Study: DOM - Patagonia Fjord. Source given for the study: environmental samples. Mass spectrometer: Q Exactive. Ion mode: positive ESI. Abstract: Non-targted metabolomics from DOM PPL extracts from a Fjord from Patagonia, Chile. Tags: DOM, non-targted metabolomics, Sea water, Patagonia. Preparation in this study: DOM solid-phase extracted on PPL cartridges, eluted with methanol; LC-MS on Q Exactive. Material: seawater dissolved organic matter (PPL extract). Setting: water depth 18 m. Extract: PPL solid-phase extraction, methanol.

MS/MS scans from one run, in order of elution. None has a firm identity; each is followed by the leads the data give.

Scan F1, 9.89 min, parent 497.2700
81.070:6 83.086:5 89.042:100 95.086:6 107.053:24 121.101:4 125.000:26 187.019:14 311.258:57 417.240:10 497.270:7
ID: Small ions: 95.086 C7H11+, 83.086 C6H11+, 81.070 C6H9+. Tentative formulas, best first: C28H42NaO4S+ (100% of fragment height). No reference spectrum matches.

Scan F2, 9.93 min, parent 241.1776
79.054:4[C6H7+] 81.070:14[C6H9+] 83.086:11[C6H11+] 85.028:2 85.065:2[C5H9O+] 93.070:8[C7H9+] 95.086:12[C7H11+] 97.065:5[C6H9O+] 97.101:8[C7H13+] 107.085:14[C8H11+] 109.101:4[C8H13+] 111.080:4[C7H11O+] 121.101:10 123.117:2[C9H15+] 125.096:2[C8H13O+] 131.085:5 135.117:3[C10H15+] 149.132:3[C11H17+] 163.148:16[C12H19+] 173.132:7 181.159:5[C12H21O+] 241.177:100[precursor]
ID: Ion C12H26NaO3+, likely [M+Na]+ of C12H26O3; structure open. Another ion of the same compound would help confirm this.

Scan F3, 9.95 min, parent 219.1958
83.086:13[C6H11+] 89.060:100 95.086:5[C7H11+] 101.096:29[C6H13O+] 105.070:9 107.070:18[C4H11O3+] 107.085:5[C8H11+] 119.085:10 121.101:6 131.085:4 133.101:11 145.101:8 145.122:7[C8H17O2+] 149.096:4 159.117:11 161.132:15 163.133:5[C8H19O3+] 173.132:6 175.148:21 177.127:8 201.164:16
ID: Tentatively 1-[2-(2-butoxyethoxy)ethoxy]butane, CCCCOCCOCCOCCCC or a related isomer (C12H26O3, [M+H]+). Likely class: Organooxygen compounds.

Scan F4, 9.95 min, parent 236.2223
83.086:13[C6H11+] 89.060:100 101.096:38[C6H13O+ from *CCOCCCC] 107.070:23[C4H11O3+] 145.122:33 163.133:22[C8H19O3+ from *OCCOCCOCCCC] 219.196:32[C12H27O3+]
ID: [M+NH4]+ of C12H26O3, probably 1-[2-(2-butoxyethoxy)ethoxy]butane, CCCCOCCOCCOCCCC. Likely class: Organooxygen compounds.
Chance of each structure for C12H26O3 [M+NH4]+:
- 1-[2-(2-butoxyethoxy)ethoxy]butane, CCCCOCCOCCOCCCC: 0.80
- something else: 0.20

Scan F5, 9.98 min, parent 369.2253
81.070:12[C6H9+] 89.060:30[C4H9O2+] 93.070:11[C7H9+] 95.086:17[C7H11+] 97.065:14[C6H9O+] 107.086:18[C8H11+] 109.065:9[C7H9O+] 109.101:15[C8H13+] 111.080:10[C7H11O+] 119.086:11[C9H11+] 121.101:15 123.080:21 125.096:10[C8H13O+] 133.101:10 145.122:15[C8H17O2+] 252.183:13 257.115:14 298.188:11 333.263:21 334.166:11 337.199:100[C17H30NaO5+] 369.224:90[precursor]
ID: Ion C18H34NaO6+, likely [M+Na]+ of C18H34O6; structure open. This scan alone may not settle the call.

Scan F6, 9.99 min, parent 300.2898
81.070:2[C6H9+] 85.101:2[C6H13+] 93.070:1[C7H9+] 95.085:3[C7H11+] 104.071:22[C4H10NO2+] 107.085:2[C8H11+] 109.101:6[C8H13+] 111.080:1[C7H11O+] 121.101:2 123.080:1 123.117:2[C9H15+] 133.101:1 135.117:1[C10H15+] 149.132:1[C11H17+] 189.164:1 244.264:1[C15H34NO+] 247.206:1 251.164:1 265.216:8 282.279:4[C18H36NO+] 283.226:3 300.291:100[precursor]
ID: Ion C18H38NO2+, likely [M+H]+ of C18H37NO2; structure open.

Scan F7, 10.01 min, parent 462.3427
104.107:95[C5H14NO+] 132.102:20[C6H14NO2+] 462.343:100[precursor]
ID: Tentatively LDGCC 14:0, CCCCCCCCCCCCCC(=O)OCC(O)COC(OCC[N+](C)(C)C)C(=O)[O-] or a related isomer (C24H47NO7, [M+H]+).
Chance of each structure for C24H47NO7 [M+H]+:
- LDGCC 14:0, CCCCCCCCCCCCCC(=O)OCC(O)COC(OCC[N+](C)(C)C)C(=O)[O-]: 0.63
- something else: 0.37

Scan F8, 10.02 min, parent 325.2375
95.085:19[C7H11+] 107.086:22[C8H11+] 109.101:21[C8H13+] 111.044:17[C6H7O2+] 121.101:27 123.080:17 137.096:15[C9H13O+] 149.096:55[C10H13O+] 159.117:15[C12H15+] 165.091:14[C10H13O2+] 191.107:25 201.164:27 229.159:54[C16H21O+] 247.169:35[C16H23O2+] 257.154:23 261.221:15[C18H29O+] 275.164:65 279.196:100[C17H27O3+] 279.231:15[C18H31O2+] 289.216:22[C19H29O2+] 293.175:19 325.235:16[precursor]
ID: Ion C19H33O4+, likely [M+H]+ of C19H32O4; structure open.

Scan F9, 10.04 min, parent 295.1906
81.070:28[C6H9+] 95.086:31[C7H11+] 97.065:17[C6H9O+] 107.086:23[C8H11+] 109.065:17[C7H9O+] 109.101:34[C8H13+] 111.044:16[C6H7O2+] 119.086:17[C9H11+] 121.101:27 123.080:27 123.117:19[C9H15+] 133.101:21 135.117:21[C10H15+] 137.060:100[C8H9O2+] 137.096:20[C9H13O+] 147.117:18[C11H15+] 149.133:16[C11H17+] 161.132:16[C12H17+] 165.018:50 277.180:53[C17H25O3+] 277.216:17 295.191:23[precursor]
ID: Ion C17H27O4+, likely [M+H]+ of C17H26O4; structure open.

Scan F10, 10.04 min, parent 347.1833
81.070:12[C6H9+] 91.054:8[C7H7+] 93.070:12[C7H9+] 95.086:14[C7H11+] 97.065:9[C6H9O+] 105.070:11[C8H9+] 107.086:12[C8H11+] 109.065:15[C7H9O+] 109.101:16[C8H13+] 119.086:12[C9H11+] 121.101:13 123.080:15 131.085:9[C10H11+] 133.065:8[C9H9O+] 133.101:11 135.080:9[C9H11O+] 145.101:8[C11H13+] 149.096:9[C10H13O+] 157.042:36 159.117:9[C12H15+] 329.210:8 347.181:100[precursor]
ID: Ion C18H28NaO5+, likely [M+Na]+ of C18H28O5; structure open. Another ion of the same compound would help confirm this.

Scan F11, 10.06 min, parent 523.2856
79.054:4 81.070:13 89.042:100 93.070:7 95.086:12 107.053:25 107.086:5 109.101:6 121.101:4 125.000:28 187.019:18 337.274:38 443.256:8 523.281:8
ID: Small ions: 109.101 C8H13+, 107.086 C8H11+, 95.086 C7H11+, 93.070 C7H9+, 81.070 C6H9+. Tentative formulas, best first: C25H48O7PS+ (100% of fragment height). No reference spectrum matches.

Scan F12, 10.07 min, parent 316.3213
81.070:3[C6H9+] 85.101:2[C6H13+] 88.076:12[C4H10NO+] 95.086:2[C7H11+] 99.080:6[C6H11O+] 106.086:23[C4H12NO2+] 107.086:3[C8H11+] 109.101:2[C8H13+] 121.101:2 123.117:4[C9H15+] 133.101:2 135.117:2[C10H15+] 146.060:2 151.112:2 165.127:2 175.016:2 249.185:3 266.154:3 267.196:7 284.164:9 298.181:3 316.322:100[precursor]
ID: Best ion formula, uncertain: C19H42NO2+.
Chance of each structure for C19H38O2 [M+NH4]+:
- FA 19:0, CCCCCCCCCCCCCCCCCCC(=O)O: 0.30
- Methyl stearate, CCCCCCCCCCCCCCCCCC(=O)OC: 0.13
- something else: 0.57

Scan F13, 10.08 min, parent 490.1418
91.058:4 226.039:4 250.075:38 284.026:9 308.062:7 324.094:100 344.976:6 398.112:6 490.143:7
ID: Tentative formulas, best first: C24H23F3N3O3S+ (95% of fragment height); C17H32NO11S2+ (92% of fragment height). If right, neutral C24H22F3N3O3S, [M+H]+. Assuming C24H23F3N3O3S+: fragment formulas: 308.062 C17H8F2N3O+, 91.058 C4H11S+. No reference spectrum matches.

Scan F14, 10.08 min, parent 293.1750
111.044:12[C6H7O2+] 153.055:16[C8H9O3+] 163.039:6[C9H7O3+] 181.049:40[C9H9O4+] 191.107:9[C12H15O2+] 195.101:6[C11H15O3+] 209.117:53[C12H17O3+] 219.102:9[C13H15O3+] 237.112:100[C13H17O4+] 261.148:4[C16H21O3+] 293.174:5[precursor]
ID: Ion C17H25O4+, likely [M+H]+ of C17H24O4; structure open.

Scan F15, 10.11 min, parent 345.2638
81.070:36[C6H9+] 85.101:59[C6H13+] 93.070:29[C7H9+] 95.085:60[C7H11+] 97.101:17[C7H13+] 107.085:27[C8H11+] 113.096:90[C7H13O+] 121.101:62 125.096:18[C8H13O+] 139.112:55[C9H15O+] 147.117:33[C11H15+] 149.096:32[C10H13O+] 155.106:18[C9H15O2+] 165.127:39[C11H17O+] 167.107:17[C10H15O2+] 183.138:25[C11H19O2+] 185.117:28[C10H17O3+] 193.122:19 217.143:22[C11H21O4+] 277.216:100[C18H29O2+] 295.227:39[C18H31O3+] 309.242:57[C19H33O3+]
ID: Tentatively the lipid FA 18:1;O3 methyl ester (C19H36O5, [M+H]+).
